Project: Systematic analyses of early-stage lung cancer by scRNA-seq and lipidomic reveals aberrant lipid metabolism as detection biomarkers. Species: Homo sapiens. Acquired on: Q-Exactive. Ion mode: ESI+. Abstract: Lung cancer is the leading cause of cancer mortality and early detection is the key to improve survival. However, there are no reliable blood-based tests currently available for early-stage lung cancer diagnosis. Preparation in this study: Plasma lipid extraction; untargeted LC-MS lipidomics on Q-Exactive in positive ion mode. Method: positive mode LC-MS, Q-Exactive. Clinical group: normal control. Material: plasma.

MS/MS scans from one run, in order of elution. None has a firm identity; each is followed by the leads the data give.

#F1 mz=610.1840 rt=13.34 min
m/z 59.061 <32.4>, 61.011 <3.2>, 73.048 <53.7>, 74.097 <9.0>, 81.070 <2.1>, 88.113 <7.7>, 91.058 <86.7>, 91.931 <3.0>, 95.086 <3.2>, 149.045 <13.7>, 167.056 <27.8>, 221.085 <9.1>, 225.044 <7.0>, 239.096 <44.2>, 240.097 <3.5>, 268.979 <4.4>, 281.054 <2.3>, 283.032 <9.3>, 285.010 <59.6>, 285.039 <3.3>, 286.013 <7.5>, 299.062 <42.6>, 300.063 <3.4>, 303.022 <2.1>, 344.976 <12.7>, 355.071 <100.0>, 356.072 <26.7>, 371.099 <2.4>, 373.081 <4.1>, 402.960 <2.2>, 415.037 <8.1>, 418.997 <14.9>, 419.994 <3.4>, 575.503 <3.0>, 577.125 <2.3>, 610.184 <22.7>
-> Reads as siloxane background ion. (p = 0.95)

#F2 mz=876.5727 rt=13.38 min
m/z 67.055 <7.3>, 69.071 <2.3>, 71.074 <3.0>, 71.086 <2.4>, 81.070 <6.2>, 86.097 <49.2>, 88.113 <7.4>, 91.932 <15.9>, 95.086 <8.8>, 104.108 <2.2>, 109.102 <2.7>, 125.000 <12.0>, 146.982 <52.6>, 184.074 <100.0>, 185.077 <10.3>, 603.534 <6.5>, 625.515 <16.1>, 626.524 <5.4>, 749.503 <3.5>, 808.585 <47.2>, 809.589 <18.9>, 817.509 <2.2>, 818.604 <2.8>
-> Small ions: 95.086 C7H11+, 88.113 C5H14N+, 86.097 C5H12N+, 81.070 C6H9+, 67.055 C5H7+. Formula: undetermined. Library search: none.

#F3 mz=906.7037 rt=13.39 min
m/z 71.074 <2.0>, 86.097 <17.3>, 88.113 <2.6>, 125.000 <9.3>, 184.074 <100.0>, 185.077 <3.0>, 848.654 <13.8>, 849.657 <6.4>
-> Tentative composition C53H97NO8P+.
Assigned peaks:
  86.097 C5H12N+
  125.000 C2H6O4P+
  848.654 C50H91NO7P+

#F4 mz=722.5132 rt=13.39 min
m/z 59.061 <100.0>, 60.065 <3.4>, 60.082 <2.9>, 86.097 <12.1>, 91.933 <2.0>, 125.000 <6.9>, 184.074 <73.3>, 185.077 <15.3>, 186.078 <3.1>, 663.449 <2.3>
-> Small ions: 86.097 C5H12N+, 59.061 C2H7N2+. Formula: undetermined. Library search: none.

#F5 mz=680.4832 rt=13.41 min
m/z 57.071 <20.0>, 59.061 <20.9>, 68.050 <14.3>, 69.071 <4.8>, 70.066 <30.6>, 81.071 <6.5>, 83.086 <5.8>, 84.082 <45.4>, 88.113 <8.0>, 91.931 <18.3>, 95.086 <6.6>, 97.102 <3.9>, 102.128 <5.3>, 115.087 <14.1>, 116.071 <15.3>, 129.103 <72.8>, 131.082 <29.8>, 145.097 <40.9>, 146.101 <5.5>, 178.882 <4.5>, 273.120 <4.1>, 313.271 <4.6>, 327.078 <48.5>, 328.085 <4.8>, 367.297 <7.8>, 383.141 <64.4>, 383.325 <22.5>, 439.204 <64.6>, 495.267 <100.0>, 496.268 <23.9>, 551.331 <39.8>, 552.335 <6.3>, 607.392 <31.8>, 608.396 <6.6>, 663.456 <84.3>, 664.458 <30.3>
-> Tentative composition C42H67NO4P+. (p = 0.55).
Assigned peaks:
  57.071 C4H9+
  69.071 C5H9+
  81.071 C6H9+
  83.086 C6H11+
  95.086 C7H11+
  327.078 C18H16O4P+
  367.297 C19H44O4P+
  383.141 C22H24O4P+
  439.204 C26H32O4P+
  495.267 C30H40O4P+
  551.331 C34H48O4P+
  607.392 C38H56O4P+
  663.456 C42H64O4P+

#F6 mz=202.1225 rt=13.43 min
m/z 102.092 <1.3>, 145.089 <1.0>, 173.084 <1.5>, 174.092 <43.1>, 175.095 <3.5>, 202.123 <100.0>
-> Tentatively 6-ethoxy-2,4-dimethylquinoline, CCOc1ccc2nc(C)cc(C)c2c1 (C13H15NO, [M+H]+). (p = 0.66).
Assigned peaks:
  174.092 C11H12NO+
  202.123 C13H16NO+ precursor
Candidates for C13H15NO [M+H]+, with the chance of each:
  6-ethoxy-2,4-dimethylquinoline, CCOc1ccc2nc(C)cc(C)c2c1 (0.66)
  not listed (0.34)

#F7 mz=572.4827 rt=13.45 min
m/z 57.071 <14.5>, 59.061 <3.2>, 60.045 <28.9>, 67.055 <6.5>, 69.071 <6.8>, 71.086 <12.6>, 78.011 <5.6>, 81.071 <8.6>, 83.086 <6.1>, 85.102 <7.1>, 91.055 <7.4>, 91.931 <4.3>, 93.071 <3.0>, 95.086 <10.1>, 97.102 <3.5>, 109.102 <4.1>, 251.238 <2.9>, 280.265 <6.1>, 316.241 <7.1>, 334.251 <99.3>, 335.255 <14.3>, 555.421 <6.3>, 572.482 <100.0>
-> Small ions: 95.086 C7H11+, 91.055 C7H7+, 85.102 C6H13+, 83.086 C6H11+, 81.071 C6H9+, 71.086 C5H11+, 69.071 C5H9+, 67.055 C5H7+, 60.045 C2H6NO+, 57.071 C4H9+. Formula: undetermined. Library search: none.

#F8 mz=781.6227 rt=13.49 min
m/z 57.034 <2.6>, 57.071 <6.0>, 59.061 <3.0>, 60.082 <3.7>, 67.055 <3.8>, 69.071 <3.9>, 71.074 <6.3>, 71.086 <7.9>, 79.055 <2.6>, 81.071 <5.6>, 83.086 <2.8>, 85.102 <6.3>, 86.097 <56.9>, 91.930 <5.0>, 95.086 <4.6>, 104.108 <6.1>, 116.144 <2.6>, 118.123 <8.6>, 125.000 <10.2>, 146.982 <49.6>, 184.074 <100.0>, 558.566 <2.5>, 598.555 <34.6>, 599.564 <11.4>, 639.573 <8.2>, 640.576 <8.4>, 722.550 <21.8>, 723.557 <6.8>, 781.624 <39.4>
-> Tentative composition C43H87N2NaO6P+. (p = 0.75).
Assigned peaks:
  57.071 C4H9+
  71.086 C5H11+
  81.071 C6H9+
  85.102 C6H13+
  86.097 C5H12N+
  95.086 C7H11+
  104.108 C5H14NO+
  118.123 C6H16NO+
  722.550 C40H78NNaO6P+
  781.624 C43H87N2NaO6P+ precursor

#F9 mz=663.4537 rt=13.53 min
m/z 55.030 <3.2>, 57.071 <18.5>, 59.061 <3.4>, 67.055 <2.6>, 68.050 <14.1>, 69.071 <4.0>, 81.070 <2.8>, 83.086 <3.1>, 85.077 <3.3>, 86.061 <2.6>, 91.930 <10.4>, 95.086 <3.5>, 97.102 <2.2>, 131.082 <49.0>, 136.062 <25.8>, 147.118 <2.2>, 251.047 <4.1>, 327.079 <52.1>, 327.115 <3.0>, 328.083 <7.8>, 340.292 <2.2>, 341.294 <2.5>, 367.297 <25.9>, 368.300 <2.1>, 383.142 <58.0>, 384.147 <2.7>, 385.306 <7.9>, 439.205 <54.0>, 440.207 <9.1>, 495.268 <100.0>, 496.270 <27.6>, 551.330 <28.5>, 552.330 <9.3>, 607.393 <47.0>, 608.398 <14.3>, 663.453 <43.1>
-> Losses from the precursor: C4H8 to 607.393. Small ions: 68.050 C4H6N+, 57.071 C4H9+. Formula: undetermined. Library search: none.

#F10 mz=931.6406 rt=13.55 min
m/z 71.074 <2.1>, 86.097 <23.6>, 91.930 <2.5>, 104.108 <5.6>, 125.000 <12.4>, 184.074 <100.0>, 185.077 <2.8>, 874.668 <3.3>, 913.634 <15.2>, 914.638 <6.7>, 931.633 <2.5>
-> Losses from the precursor: H2O to 913.634. Small ions: 104.108 C5H14NO+, 86.097 C5H12N+. Formula: undetermined. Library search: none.

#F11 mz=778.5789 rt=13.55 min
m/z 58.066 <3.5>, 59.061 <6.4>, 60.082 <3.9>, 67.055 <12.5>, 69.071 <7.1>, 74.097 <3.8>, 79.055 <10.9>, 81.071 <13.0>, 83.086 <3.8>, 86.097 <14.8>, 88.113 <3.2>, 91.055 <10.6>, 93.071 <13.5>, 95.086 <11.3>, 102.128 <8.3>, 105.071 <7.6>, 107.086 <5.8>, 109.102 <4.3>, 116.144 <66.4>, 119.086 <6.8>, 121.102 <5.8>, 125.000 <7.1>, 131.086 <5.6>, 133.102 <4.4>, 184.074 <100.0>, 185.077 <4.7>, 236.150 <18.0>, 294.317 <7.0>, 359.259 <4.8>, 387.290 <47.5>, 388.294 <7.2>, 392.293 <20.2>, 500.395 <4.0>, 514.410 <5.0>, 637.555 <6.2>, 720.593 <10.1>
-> Tentative composition C45H81NO7P+. Class: Glycerophospholipids. A better scan would help confirm this. (p = 0.76).
Assigned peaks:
  67.055 C5H7+
  69.071 C5H9+
  79.055 C6H7+
  81.071 C6H9+
  86.097 C5H12N+
  91.055 C7H7+
  93.071 C7H9+
  95.086 C7H11+
  102.128 C6H16N+
  105.071 C8H9+
  107.086 C8H11+
  109.102 C8H13+
  116.144 C7H18N+
  119.086 C9H11+
  121.102 C9H13+
  125.000 C2H6O4P+
  131.086 C10H11+
  133.102 C10H13+
  294.317 C20H40N+
  359.259 C23H35O3+
  387.290 C25H39O3+
  392.293 C20H43NO4P+

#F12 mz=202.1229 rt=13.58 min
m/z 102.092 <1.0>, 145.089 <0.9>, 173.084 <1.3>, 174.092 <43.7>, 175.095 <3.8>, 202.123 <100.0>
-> Tentatively 6-ethoxy-2,4-dimethylquinoline, CCOc1ccc2nc(C)cc(C)c2c1 (C13H15NO, [M+H]+). (p = 0.67).
Assigned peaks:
  174.092 C11H12NO+
  202.123 C13H16NO+ precursor
Candidates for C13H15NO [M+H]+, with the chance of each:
  6-ethoxy-2,4-dimethylquinoline, CCOc1ccc2nc(C)cc(C)c2c1 (0.67)
  not listed (0.33)

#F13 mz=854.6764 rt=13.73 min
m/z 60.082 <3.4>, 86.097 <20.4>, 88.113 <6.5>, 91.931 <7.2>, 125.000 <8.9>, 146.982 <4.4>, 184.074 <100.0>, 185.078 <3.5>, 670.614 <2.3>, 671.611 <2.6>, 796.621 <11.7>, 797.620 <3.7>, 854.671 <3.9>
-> Small ions: 88.113 C5H14N+, 86.097 C5H12N+. Formula: undetermined. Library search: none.

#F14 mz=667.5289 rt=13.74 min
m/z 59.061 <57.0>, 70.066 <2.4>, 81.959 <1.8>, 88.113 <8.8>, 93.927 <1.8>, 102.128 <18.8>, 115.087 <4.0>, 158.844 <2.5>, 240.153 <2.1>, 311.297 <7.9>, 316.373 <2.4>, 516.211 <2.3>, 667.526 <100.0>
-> Ion formula C41H72NaO5+; adduct and structure open. This ion alone may not settle the call.

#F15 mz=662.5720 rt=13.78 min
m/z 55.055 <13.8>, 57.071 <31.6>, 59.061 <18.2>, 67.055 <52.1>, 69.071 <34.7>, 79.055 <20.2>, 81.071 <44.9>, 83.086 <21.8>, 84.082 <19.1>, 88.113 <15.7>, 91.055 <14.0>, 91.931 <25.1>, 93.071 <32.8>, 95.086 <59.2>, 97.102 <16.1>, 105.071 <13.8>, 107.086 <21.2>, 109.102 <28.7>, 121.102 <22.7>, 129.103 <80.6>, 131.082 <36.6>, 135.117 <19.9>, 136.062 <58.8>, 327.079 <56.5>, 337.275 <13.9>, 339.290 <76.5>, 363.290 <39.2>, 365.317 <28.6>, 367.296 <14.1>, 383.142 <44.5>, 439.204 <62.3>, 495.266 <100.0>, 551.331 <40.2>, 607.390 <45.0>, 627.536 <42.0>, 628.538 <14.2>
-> Ion formula C41H76NO5+; adduct and structure open. Class: Glycerolipids. (p = 0.99).
Assigned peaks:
  55.055 C4H7+
  57.071 C4H9+
  67.055 C5H7+
  69.071 C5H9+
  79.055 C6H7+
  81.071 C6H9+
  83.086 C6H11+
  91.055 C7H7+
  93.071 C7H9+
  95.086 C7H11+
  97.102 C7H13+
  105.071 C8H9+
  107.086 C8H11+
  109.102 C8H13+
  121.102 C9H13+
  135.117 C10H15+
  337.275 C21H37O3+
  339.290 C21H39O3+
  363.290 C23H39O3+
  627.536 C41H71O4+
